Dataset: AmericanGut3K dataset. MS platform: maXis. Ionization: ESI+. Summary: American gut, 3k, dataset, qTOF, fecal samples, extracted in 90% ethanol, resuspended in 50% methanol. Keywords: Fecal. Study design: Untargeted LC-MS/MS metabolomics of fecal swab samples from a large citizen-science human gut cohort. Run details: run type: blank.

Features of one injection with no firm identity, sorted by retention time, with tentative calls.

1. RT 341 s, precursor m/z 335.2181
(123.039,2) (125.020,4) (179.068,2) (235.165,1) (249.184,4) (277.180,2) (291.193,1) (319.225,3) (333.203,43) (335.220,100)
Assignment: Ion formula probably C18H32NaO4+.

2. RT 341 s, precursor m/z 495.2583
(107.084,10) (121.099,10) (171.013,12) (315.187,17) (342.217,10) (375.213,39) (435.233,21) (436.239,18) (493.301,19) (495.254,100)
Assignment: Ion formula probably C24H40NaO9+. This scan alone may not settle the call.

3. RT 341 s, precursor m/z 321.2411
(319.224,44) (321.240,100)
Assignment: The ion is C20H33O3+. This scan alone may not settle the call.

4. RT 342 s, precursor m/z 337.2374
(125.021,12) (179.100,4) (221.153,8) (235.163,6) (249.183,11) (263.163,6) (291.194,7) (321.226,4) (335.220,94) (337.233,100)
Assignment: Tentative formulas, best first: C20H33O4+ (score 0.96, explains 48%). If right, neutral C20H32O4, [M+H]+. If C20H33O4+: fragment formulas: 291.194 C18H27O3+, 263.163 C16H23O3+, 249.183 C16H25O2+, 221.153 C14H21O2+.

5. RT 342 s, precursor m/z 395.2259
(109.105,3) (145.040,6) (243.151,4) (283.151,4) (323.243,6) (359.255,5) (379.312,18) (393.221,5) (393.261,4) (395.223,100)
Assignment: Unassigned.

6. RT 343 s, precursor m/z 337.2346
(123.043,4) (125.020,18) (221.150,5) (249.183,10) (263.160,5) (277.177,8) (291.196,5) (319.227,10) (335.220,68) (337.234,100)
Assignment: Ion formula probably C18H34NaO4+. This scan alone may not settle the call.

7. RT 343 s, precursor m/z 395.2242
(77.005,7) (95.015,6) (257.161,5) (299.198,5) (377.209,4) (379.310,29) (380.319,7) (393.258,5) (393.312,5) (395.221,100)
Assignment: Unassigned.

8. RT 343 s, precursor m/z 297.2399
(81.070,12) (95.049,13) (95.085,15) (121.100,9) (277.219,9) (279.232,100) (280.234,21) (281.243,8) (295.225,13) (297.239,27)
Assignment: Likely formula C18H32O3 ([M+H]+, ion C18H33O3+). Confidence 0.85.
Annotated peaks: 297.239: C18H33O3+ precursor; 279.232: C18H31O2+; 121.100: C9H13+; 95.085: C7H11+; 95.049: C6H7O+; 81.070: C6H9+

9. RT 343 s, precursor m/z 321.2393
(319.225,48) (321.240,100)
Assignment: The ion is C18H34NaO3+. This ion alone may not settle the call.

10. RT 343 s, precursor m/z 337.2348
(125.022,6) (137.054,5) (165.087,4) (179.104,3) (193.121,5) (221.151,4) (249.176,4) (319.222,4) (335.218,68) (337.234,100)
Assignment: Ion formula probably C20H33O4+. This scan alone may not settle the call.

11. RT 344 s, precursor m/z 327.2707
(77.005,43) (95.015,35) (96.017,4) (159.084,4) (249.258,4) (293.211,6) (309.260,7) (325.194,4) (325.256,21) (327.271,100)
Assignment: Neutral losses: H2O to 309.260.

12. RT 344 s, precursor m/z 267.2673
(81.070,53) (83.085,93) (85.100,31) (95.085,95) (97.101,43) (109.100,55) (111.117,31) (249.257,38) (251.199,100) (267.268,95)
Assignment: The ion is C18H35O+. Confidence 1.00.
Annotated peaks: 267.268: C18H35O+ precursor; 249.257: C18H33+; 111.117: C8H15+; 109.100: C8H13+; 97.101: C7H13+; 95.085: C7H11+; 85.100: C6H13+; 83.085: C6H11+; 81.070: C6H9+

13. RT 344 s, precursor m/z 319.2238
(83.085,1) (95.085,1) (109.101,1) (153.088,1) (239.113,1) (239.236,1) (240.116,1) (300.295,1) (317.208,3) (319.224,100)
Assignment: The ion is C18H32NaO3+. This ion alone may not settle the call.

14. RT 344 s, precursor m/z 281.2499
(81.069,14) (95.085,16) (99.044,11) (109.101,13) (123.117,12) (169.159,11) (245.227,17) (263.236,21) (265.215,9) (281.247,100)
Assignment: Small ions: 169.159 C11H21O+, 81.069 C6H9+.

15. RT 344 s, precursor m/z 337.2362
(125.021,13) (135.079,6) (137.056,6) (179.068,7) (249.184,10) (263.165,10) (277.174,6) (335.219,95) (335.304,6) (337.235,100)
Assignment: Ion formula probably C20H33O4+.

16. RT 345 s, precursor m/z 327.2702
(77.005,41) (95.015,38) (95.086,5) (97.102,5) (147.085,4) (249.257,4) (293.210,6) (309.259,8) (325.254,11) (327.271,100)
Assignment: Neutral losses: H2O to 309.259. Small ions: 97.102 C7H13+, 95.086 C7H11+.

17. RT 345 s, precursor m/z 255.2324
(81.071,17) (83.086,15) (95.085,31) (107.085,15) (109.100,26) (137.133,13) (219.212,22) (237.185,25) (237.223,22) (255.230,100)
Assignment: The ion is C16H31O2+. This scan alone may not settle the call.

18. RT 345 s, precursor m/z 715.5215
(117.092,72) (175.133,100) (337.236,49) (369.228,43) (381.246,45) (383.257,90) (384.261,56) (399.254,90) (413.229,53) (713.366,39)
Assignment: Ion formula probably C36H75O13+.

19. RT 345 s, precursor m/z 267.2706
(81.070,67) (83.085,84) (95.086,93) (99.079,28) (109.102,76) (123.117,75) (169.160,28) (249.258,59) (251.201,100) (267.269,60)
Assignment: Unknown.

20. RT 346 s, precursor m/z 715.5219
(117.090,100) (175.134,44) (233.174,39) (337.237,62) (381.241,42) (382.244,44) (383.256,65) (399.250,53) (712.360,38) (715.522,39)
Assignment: Tentatively PPG (12), CC(O)COC(C)COC(C)COC(C)COC(C)COC(C)COC(C)COC(C)COC(C)COC(C)COC(C)COC(C)CO or a related isomer (C36H74O13, [M+H]+). Class: Organooxygen compounds. Confidence 0.58.
Annotated peaks: 715.522: C36H75O13+ precursor; 383.256: C25H35O3+; 381.241: C25H33O3+; 337.237: C20H33O4+; 233.174: C12H25O4+; 117.090: C6H13O2+
Candidates for C36H74O13 [M+H]+, with the chance of each: 0.43 PPG (12), CC(O)COC(C)COC(C)COC(C)COC(C)COC(C)COC(C)COC(C)COC(C)COC(C)COC(C)COC(C)CO; 0.07 OCCCOCCCOCCCOCCCOCCCOCCCOCCCOCCCOCCCOCCCOCCCOCCCO; 0.04 COCCOCCCOCCCOCCCOCCCOCCCOCCCOCCCOCCCOCCCOCCCOCCCO; 0.46 none of these

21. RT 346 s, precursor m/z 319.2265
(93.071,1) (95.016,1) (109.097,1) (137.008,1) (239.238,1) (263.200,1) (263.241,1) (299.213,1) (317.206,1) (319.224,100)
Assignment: Ion formula probably C20H31O3+.

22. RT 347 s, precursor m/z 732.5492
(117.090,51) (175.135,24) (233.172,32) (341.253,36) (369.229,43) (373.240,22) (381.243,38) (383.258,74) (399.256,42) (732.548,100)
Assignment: Ion formula probably C36H78NO13+. This scan alone may not settle the call. Confidence 0.63.
Annotated peaks: 732.548: C36H78NO13+ precursor; 399.256: C18H39O9+; 383.258: C25H35O3+; 381.243: C25H33O3+; 369.229: C23H31NO3+•; 175.135: C12H17N+•; 117.090: C6H13O2+

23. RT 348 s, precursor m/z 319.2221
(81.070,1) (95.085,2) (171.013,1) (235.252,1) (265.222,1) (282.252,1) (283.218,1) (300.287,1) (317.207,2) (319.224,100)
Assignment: Ion formula probably C18H32NaO3+. This scan alone may not settle the call.

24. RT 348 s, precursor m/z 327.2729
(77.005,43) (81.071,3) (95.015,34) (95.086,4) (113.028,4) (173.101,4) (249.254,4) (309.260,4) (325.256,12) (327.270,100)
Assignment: Small ions: 95.086 C7H11+.

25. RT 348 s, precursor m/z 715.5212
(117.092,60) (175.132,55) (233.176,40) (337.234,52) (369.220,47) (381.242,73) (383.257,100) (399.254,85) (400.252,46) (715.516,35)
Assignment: Ion formula probably C36H75O13+. This scan alone may not settle the call.

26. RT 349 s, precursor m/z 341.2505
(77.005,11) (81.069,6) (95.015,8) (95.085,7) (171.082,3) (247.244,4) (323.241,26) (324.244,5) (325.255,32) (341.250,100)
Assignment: Likely formula C20H36O2S ([M+H]+, ion C20H37O2S+). Confidence 0.77.
Annotated peaks: 341.250: C20H37O2S+ precursor; 323.241: C20H35OS+; 95.085: C7H11+; 95.015: C2H7O2S+; 81.069: C6H9+; 77.005: C2H5OS+
Candidates for C20H36O2S [M+H]+, with the chance of each: 0.14 CCC=CCC=CCC=CCCCCCCCCS(=O)CCO (in silico); 0.86 none of these

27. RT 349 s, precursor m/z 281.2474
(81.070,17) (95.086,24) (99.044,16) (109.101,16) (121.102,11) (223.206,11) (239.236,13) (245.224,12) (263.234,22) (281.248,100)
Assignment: Ion formula probably C18H33O2+. Confidence 0.80.
Annotated peaks: 281.248: C18H33O2+ precursor; 239.236: C16H31O+; 223.206: C15H27O+; 121.102: C9H13+; 109.101: C8H13+; 99.044: C5H7O2+; 81.070: C6H9+

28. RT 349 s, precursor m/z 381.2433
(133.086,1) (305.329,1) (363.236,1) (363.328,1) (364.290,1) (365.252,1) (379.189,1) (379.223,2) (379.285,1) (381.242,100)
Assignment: Ion formula probably C20H38NaO3S+. This ion alone may not settle the call.

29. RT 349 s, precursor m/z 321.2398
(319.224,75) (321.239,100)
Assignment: Ion formula probably C18H34NaO3+. This ion alone may not settle the call.

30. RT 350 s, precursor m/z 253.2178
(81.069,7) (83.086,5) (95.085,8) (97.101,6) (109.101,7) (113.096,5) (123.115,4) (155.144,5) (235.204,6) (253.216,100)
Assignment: Ion formula probably C16H29O2+. This scan alone may not settle the call. Confidence 0.89.
Annotated peaks: 253.216: C16H29O2+ precursor; 235.204: C16H27O+; 155.144: C10H19O+; 113.096: C7H13O+; 109.101: C8H13+; 97.101: C7H13+; 95.085: C7H11+; 83.086: C6H11+; 81.069: C6H9+

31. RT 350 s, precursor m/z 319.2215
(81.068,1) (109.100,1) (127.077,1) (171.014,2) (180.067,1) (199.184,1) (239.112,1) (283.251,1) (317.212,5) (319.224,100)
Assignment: No annotation.

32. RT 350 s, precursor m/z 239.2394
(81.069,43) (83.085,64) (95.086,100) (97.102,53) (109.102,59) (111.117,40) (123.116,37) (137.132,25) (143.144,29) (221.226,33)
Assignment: Small ions: 143.144 C9H19O+, 109.102 C8H13+, 97.102 C7H13+, 95.086 C7H11+.

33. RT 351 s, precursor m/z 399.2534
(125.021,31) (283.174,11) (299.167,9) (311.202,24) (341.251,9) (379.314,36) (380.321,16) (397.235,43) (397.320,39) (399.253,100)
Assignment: Ion formula probably C18H40O7P+. This scan alone may not settle the call.

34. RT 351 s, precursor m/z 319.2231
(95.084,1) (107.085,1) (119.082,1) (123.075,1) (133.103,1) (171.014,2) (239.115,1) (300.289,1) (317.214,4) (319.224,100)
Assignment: Ion formula probably C18H32NaO3+. This scan alone may not settle the call.
